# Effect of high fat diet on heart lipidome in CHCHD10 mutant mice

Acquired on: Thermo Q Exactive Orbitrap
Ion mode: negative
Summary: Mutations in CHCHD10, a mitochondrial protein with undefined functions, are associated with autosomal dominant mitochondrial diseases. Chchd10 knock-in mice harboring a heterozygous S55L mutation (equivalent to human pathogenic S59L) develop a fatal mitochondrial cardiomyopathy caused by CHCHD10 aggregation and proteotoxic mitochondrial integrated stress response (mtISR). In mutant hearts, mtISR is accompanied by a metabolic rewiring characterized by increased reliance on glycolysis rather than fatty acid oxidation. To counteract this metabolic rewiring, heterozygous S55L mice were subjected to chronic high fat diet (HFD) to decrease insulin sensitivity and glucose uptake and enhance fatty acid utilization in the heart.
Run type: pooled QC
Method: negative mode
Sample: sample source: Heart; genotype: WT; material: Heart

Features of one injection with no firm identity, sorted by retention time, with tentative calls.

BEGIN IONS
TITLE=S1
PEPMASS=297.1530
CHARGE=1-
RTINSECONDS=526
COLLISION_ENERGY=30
72.041 1
139.956 1
151.037 1
183.012 9 C8H7O3S- (C8H18 lost)
183.066 1
297.153 100 C16H25O3S- precursor
END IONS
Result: Ion formula probably C16H25O3S-. Estimated probability 0.59.
Ranked candidates for C16H26O3S [M-H]-: 4-decan-3-ylbenzenesulfonic acid, CCCCCCCC(CC)c1ccc(S(=O)(=O)O)cc1: 24%; other: 76%

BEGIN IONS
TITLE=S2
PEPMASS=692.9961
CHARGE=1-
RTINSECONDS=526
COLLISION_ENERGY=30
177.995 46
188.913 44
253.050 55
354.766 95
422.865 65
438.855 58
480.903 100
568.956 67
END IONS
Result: Reads as inorganic or metal-containing ion. Estimated probability 0.80.

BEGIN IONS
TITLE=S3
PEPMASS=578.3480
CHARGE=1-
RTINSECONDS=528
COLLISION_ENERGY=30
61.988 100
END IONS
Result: Tentative formulas, best first: C35H48NO6- (score 0.57, explains 83%). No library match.
